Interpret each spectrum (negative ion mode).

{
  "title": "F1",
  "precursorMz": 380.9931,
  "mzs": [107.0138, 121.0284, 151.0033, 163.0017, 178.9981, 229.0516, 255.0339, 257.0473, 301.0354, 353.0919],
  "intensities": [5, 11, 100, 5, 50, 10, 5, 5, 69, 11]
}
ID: Tentatively quercetin 3'-sulfate, O=c1c(O)c(-c2ccc(O)c(OS(=O)(=O)O)c2)oc2cc(O)cc(O)c12 or a related isomer (C15H10O10S, [M-H]-). Observed at 3.8 min. CE 30.
Assigned peaks: m/z 121.0284 C7H5O2- | m/z 301.0354 C15H9O7- loss of SO3
Possible structures for C15H10O10S [M-H]- (probability): 30% Quercetin 3-O-sulfate, O=c1c(OS(=O)(=O)O)c(-c2ccc(O)c(O)c2)oc2cc(O)cc(O)c12 | 19% quercetin 3'-sulfate, O=c1c(O)c(-c2ccc(O)c(OS(=O)(=O)O)c2)oc2cc(O)cc(O)c12 | 11% O=c1c(O)c(-c2ccc(OS(=O)(=O)O)c(O)c2)oc2cc(O)cc(O)c12 | 40% other

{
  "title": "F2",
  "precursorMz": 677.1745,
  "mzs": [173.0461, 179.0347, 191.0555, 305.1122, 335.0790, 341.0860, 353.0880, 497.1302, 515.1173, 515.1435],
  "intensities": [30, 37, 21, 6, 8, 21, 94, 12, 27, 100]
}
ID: Likely formula C31H34O17 ([M-H]-, ion C31H33O17-). Class: Organooxygen compounds. Observed at 3.8 min. CE 30.
Assigned peaks: m/z 173.0461 C7H9O5- | m/z 179.0347 C9H7O4- | m/z 191.0555 C7H11O6- | m/z 353.0880 C16H17O9- | m/z 497.1302 C22H25O13- | m/z 515.1173 C25H23O12-
Possible structures for C31H34O17 [M-H]- (probability): 16% O=C(C=Cc1ccc(O)c(O)c1)OC1CC(O)(C(=O)O)CC(O)C1OC(=O)C=Cc1ccc(OC2OC(CO)C(O)C(O)C2O)c(O)c1 | 4% O=C(C=Cc1ccc(OC2OC(CO)C(O)C(O)C2O)c(O)c1)OC1CC(OC(=O)C=Cc2ccc(O)c(O)c2)(C(=O)O)CC(O)C1O | 80% other

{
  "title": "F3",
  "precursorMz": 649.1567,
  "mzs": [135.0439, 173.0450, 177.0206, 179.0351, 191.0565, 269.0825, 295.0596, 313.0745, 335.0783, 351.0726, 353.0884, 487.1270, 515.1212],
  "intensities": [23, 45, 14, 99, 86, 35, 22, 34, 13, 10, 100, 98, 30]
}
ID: Tentatively O=C(C=Cc1ccc(O)c(O)c1)OC1CC(O)(C(=O)O)CC(OC(=O)C=Cc2ccc(O)c(O)c2)C1OC(=O)Cc1ccc(O)cc1 or a related isomer (C33H30O14, [M-H]-). Observed at 3.9 min. CE 30.
Assigned peaks: m/z 173.0450 C7H9O5- | m/z 179.0351 C9H7O4- | m/z 191.0565 C7H11O6- | m/z 269.0825 C16H13O4- | m/z 351.0726 C16H15O9- | m/z 353.0884 C16H17O9-

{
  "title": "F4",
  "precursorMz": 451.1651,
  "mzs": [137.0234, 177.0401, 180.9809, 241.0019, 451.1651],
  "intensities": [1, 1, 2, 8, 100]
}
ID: Best ion formula, uncertain: C19H31O10S-. Observed at 4.0 min. CE 30.
Assigned peaks: m/z 137.0234 C7H5O3- | m/z 177.0401 C6H9O6- | m/z 180.9809 C4H5O6S- | m/z 241.0019 C6H9O8S- | m/z 451.1651 C19H31O10S- precursor
Possible structures for C19H32O10S [M-H]- (probability): 35% CC1=CC(=O)CC(C)(C)C1CCC(C)OC1OC(COS(=O)(=O)O)C(O)C(O)C1O | 65% other

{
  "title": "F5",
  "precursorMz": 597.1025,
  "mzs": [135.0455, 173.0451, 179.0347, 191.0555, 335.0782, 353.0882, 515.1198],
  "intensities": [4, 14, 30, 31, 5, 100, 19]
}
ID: Tentative formulas, best first: C28H25N2O9S2- (97% of fragment height). If C28H25N2O9S2-: fragments: 335.0782 C17H19O3S2-, 191.0555 C7H11O6-, 179.0347 C9H7O4-, 173.0451 C7H9O5-, 135.0455 C8H7O2-. Observed at 3.8 min. CE 30.

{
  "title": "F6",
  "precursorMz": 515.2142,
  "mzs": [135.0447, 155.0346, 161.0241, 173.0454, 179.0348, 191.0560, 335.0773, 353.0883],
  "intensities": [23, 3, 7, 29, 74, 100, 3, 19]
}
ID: Tentative formulas, best first: C24H35O12- (93% of fragment height). If right, neutral C24H36O12, [M-H]-. If C24H35O12-: peaks explained: 353.0883 C16H17O9-, 191.0560 C7H11O6-, 179.0348 C9H7O4-, 173.0454 C7H9O5-, 161.0241 C9H5O3-, 135.0447 C8H7O2-. The spectrum may be mixed. Observed at 3.8 min. CE 30.

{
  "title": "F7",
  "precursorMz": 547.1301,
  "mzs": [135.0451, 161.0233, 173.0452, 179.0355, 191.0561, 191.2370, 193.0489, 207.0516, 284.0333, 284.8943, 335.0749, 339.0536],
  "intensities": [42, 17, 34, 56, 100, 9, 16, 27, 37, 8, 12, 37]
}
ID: Tentative formulas, best first: C27H23N4O7S- (91% of fragment height). Observed at 3.7 min. CE 30.

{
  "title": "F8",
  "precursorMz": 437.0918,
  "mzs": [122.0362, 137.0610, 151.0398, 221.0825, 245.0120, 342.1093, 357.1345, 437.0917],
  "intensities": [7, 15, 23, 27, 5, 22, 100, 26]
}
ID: Mass differences fit SO3 to 357.1345. Small ions: 137.0610 C8H9O2-, 122.0362 C5H4N3O-. Observed at 3.9 min. CE 30.

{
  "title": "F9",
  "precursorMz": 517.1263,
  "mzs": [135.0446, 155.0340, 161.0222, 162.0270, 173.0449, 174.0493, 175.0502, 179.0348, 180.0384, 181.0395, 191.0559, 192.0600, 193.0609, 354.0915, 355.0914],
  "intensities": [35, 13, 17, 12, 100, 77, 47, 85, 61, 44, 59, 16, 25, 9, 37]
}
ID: Composition C25H23O12-; not identified further. What was isolated is the M+2 isotope of that ion. Observed at 3.8 min. CE 30.

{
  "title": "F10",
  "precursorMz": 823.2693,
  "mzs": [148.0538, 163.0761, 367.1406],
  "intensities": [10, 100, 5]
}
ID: Best ion formula, uncertain: C38H47O20-. Observed at 4.1 min. CE 30.
Assigned peaks: m/z 163.0761 C10H11O2- | m/z 367.1406 C18H23O8-
Possible structures for C19H24O10 [2M-H]- (probability): 30% C=CCc1ccc(OC2OC(COC(=O)CC(=O)O)C(O)C(O)C2O)c(OC)c1 | 70% other

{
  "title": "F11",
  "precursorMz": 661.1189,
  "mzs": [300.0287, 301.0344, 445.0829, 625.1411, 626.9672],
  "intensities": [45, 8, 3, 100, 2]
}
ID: [M+Cl]- of C27H30O17; probably Quercetin 3-O-sophoroside, O=c1c(OC2OC(CO)C(O)C(O)C2OC2OC(CO)C(O)C(O)C2O)c(-c2ccc(O)c(O)c2)oc2cc(O)cc(O)c12 or a near isomer. Observed at 3.7 min. CE 30.
Assigned peaks: m/z 625.1411 C27H29O17- loss of HCl
Possible structures for C27H30O17 [M+Cl]- (probability): 20% Quercetin 3-O-sophoroside, O=c1c(OC2OC(CO)C(O)C(O)C2OC2OC(CO)C(O)C(O)C2O)c(-c2ccc(O)c(O)c2)oc2cc(O)cc(O)c12 | 80% other

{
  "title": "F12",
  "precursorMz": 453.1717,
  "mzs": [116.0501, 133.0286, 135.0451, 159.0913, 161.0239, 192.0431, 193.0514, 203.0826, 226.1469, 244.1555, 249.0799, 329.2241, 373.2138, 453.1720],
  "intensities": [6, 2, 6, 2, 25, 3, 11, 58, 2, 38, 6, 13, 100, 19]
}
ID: Likely formula C21H30N2O7S ([M-H]-, ion C21H29N2O7S-). A better scan would help confirm this. Observed at 4.2 min. CE 30.
Assigned peaks: m/z 116.0501 C8H6N- | m/z 135.0451 C8H7O2- | m/z 161.0239 C9H5O3- | m/z 203.0826 C11H11N2O2- | m/z 244.1555 C12H22NO4- | m/z 249.0799 C10H17O5S- | m/z 329.2241 C20H29N2O2- | m/z 373.2138 C21H29N2O4- loss of SO3 | m/z 453.1720 C21H29N2O7S- precursor
Possible structures for C21H30N2O7S [M-H]- (probability): 9% O=C(CCCCCCCCCOS(=O)(=O)O)NC(Cc1c[nH]c2ccccc12)C(=O)O (in silico) | 3% CC(CCCCCCCC(=O)NC(Cc1c[nH]c2ccccc12)C(=O)O)OS(=O)(=O)O (in silico) | 88% other

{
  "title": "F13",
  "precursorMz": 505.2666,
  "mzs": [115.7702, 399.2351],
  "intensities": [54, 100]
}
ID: Best ion formula, uncertain: C24H41O11-. A better scan would help confirm this. Observed at 4.2 min. CE 30.

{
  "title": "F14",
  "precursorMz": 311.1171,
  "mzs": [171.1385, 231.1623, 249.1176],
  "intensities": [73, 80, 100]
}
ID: Best ion formula, uncertain: C12H23O7S-. A better scan would help confirm this. Observed at 4.1 min. CE 30.

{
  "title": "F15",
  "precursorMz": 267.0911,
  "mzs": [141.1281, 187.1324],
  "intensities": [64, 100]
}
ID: Best ion formula, uncertain: C10H19O6S-. A better scan would help confirm this. Observed at 4.2 min. CE 30.

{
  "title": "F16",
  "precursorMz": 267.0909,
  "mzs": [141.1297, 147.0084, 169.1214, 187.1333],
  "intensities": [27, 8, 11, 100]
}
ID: Best ion formula, uncertain: C10H19O6S-. A better scan would help confirm this. Observed at 4.0 min. CE 30.
Assigned peaks: m/z 187.1333 C10H19O3- loss of SO3

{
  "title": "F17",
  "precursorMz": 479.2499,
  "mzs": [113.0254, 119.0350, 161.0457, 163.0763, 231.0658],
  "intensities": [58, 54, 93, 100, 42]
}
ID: Composition C22H39O11-; not identified further. Class: Prenol lipids. A better scan would help confirm this. Observed at 4.1 min. CE 30.
Assigned peaks: m/z 119.0350 C4H7O4- | m/z 161.0457 C6H9O5- | m/z 163.0763 C10H11O2- | m/z 231.0658 C13H11O4-

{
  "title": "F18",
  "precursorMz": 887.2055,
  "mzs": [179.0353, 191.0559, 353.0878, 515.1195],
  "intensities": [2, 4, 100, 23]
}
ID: Best ion formula, uncertain: C44H39O20-. Observed at 3.9 min. CE 30.
Assigned peaks: m/z 191.0559 C7H11O6- | m/z 353.0878 C16H17O9- | m/z 515.1195 C25H23O12-

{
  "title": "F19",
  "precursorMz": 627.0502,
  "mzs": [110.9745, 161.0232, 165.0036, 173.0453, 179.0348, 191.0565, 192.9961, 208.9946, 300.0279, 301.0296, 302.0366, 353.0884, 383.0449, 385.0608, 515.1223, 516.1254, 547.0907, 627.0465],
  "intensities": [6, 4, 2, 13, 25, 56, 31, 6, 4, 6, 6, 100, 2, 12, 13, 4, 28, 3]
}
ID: Likely formula C25H24O15S2 ([M-H]-, ion C25H23O15S2-). Observed at 3.8 min. CE 30.

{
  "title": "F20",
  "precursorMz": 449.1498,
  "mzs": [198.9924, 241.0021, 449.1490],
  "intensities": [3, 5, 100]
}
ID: Best ion formula, uncertain: C19H29O10S-. This ion alone may not settle the call. Observed at 3.9 min. CE 30.
Assigned peaks: m/z 198.9924 C4H7O7S- | m/z 241.0021 C6H9O8S- | m/z 449.1490 C19H29O10S- precursor

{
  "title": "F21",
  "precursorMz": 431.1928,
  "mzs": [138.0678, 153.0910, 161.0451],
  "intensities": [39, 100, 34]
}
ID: Best ion formula, uncertain: C20H31O10-. Observed at 3.7 min. CE 30.
Assigned peaks: m/z 138.0678 C8H10O2-• | m/z 153.0910 C9H13O2- | m/z 161.0451 C6H9O5-

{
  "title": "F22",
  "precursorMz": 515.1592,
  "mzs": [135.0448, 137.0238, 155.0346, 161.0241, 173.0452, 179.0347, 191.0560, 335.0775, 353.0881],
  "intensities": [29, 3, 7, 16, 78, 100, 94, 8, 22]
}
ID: Likely formula C26H28O11 ([M-H]-, ion C26H27O11-). The spectrum may be mixed. Observed at 3.8 min. CE 30.
Assigned peaks: m/z 135.0448 C8H7O2- | m/z 155.0346 C7H7O4- | m/z 161.0241 C9H5O3- | m/z 173.0452 C7H9O5- | m/z 179.0347 C9H7O4- | m/z 191.0560 C7H11O6- | m/z 335.0775 C16H15O8- | m/z 353.0881 C16H17O9-

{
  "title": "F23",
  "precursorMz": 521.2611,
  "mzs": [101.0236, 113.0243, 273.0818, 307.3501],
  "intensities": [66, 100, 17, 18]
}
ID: Best ion formula, uncertain: C24H41O12-. Observed at 4.0 min. CE 30.
Assigned peaks: m/z 101.0236 C4H5O3- | m/z 113.0243 C5H5O3- | m/z 273.0818 C8H17O10-

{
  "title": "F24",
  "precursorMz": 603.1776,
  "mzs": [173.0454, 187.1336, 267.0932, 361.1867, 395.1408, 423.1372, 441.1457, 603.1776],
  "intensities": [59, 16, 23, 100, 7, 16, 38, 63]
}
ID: Best ion formula, uncertain: C26H35O14S-. Observed at 4.1 min. CE 30.
Assigned peaks: m/z 173.0454 C7H9O5- | m/z 187.1336 C10H19O3- | m/z 361.1867 C17H29O8- | m/z 395.1408 C12H27O14- | m/z 603.1776 C26H35O14S- precursor

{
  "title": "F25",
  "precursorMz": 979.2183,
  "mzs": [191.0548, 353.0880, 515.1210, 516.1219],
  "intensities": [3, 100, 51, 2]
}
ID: Best ion formula, uncertain: C46H43O24-. Observed at 3.9 min. CE 30.
Assigned peaks: m/z 353.0880 C16H17O9-

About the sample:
Organism: Ipomoea batatas
Acquired on: Shimadzu LCMS-9030
Preparation in this study: Leaves ground in liquid nitrogen, extracted with 80% ice-cold methanol, sonicated, centrifuged, filtered (0.22 µm). Reversed-phase C18 UHPLC, Shimadzu LCMS-9030 qTOF, negative mode.
Strain: Atacama
Extract: 80% methanol
Material: leaves
Method: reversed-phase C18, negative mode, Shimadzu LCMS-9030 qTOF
Sample: number: 2
Study: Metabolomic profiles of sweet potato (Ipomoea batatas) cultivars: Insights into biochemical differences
